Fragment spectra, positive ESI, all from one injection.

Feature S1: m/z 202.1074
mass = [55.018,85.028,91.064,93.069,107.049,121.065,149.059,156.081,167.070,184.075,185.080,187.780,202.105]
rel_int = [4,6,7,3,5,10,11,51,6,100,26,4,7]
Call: Small ions: 85.028 C4H5O2+. No formula scored well. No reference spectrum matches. It comes off at 187 s.

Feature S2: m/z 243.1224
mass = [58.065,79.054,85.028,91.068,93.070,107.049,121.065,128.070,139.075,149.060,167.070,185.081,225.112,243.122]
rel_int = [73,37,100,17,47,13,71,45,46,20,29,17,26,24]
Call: Mass differences fit H2O to 225.112. Small ions: 139.075 C8H11O2+, 121.065 C8H9O+, 107.049 C7H7O+, 93.070 C7H9+, 85.028 C4H5O2+, 79.054 C6H7+, 58.065 C3H8N+. No formula scored well. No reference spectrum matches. It comes off at 236 s.

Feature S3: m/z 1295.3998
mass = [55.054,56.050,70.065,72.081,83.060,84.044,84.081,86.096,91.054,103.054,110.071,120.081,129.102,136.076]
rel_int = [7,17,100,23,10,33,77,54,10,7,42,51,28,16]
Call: Small ions: 129.102 C6H13N2O+, 120.081 C8H10N+, 110.071 C5H8N3+, 86.096 C5H12N+, 84.081 C5H10N+, 84.044 C4H6NO+, 72.081 C4H10N+, 70.065 C4H8N+. Possible markers: 120.081 (phenylalanine immonium), 110.071 (histidine immonium), 86.096 (leucine or isoleucine immonium). No formula scored well. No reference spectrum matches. It comes off at 285 s.

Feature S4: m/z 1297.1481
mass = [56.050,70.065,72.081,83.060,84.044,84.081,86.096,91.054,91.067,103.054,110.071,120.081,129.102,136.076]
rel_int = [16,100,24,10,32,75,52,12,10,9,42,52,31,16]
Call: Small ions: 129.102 C6H13N2O+, 120.081 C8H10N+, 110.071 C5H8N3+, 86.096 C5H12N+, 84.081 C5H10N+, 84.044 C4H6NO+, 72.081 C4H10N+, 70.065 C4H8N+. Possible markers: 120.081 (phenylalanine immonium), 110.071 (histidine immonium), 86.096 (leucine or isoleucine immonium). No formula scored well. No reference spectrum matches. It comes off at 286 s.

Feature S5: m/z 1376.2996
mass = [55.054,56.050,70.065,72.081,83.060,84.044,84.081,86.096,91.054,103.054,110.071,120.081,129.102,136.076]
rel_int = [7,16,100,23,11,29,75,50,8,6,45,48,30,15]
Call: Small ions: 129.102 C6H13N2O+, 120.081 C8H10N+, 110.071 C5H8N3+, 86.096 C5H12N+, 84.081 C5H10N+, 84.044 C4H6NO+, 72.081 C4H10N+, 70.065 C4H8N+. Possible markers: 120.081 (phenylalanine immonium), 110.071 (histidine immonium), 86.096 (leucine or isoleucine immonium). No formula scored well. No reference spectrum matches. It comes off at 286 s.

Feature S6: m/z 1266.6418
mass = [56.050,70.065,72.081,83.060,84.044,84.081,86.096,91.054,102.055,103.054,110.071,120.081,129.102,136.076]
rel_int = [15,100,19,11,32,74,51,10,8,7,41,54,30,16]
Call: Small ions: 129.102 C6H13N2O+, 120.081 C8H10N+, 110.071 C5H8N3+, 86.096 C5H12N+, 84.081 C5H10N+, 84.044 C4H6NO+, 72.081 C4H10N+, 70.065 C4H8N+. Possible markers: 120.081 (phenylalanine immonium), 110.071 (histidine immonium), 86.096 (leucine or isoleucine immonium). No formula scored well. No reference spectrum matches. It comes off at 286 s.

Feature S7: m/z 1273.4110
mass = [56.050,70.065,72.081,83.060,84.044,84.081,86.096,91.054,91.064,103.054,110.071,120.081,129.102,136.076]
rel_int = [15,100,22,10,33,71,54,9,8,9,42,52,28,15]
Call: Small ions: 129.102 C6H13N2O+, 120.081 C8H10N+, 110.071 C5H8N3+, 86.096 C5H12N+, 84.081 C5H10N+, 84.044 C4H6NO+, 72.081 C4H10N+, 70.065 C4H8N+. Possible markers: 120.081 (phenylalanine immonium), 110.071 (histidine immonium), 86.096 (leucine or isoleucine immonium). No formula scored well. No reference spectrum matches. It comes off at 291 s.

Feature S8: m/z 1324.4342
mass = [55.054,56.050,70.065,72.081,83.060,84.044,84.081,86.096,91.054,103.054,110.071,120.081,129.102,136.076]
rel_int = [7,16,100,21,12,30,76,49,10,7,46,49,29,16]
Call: Small ions: 129.102 C6H13N2O+, 120.081 C8H10N+, 110.071 C5H8N3+, 86.096 C5H12N+, 84.081 C5H10N+, 84.044 C4H6NO+, 72.081 C4H10N+, 70.065 C4H8N+. Possible markers: 120.081 (phenylalanine immonium), 110.071 (histidine immonium), 86.096 (leucine or isoleucine immonium). No formula scored well. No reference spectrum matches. It comes off at 293 s.

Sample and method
Organism: Mus musculus
Mass spectrometer: Q Exactive
Sample metadata: extract: 70% methanol; material: blood serum; genotype: Baat knockout
Title: BAAT knockout mouse metabolome
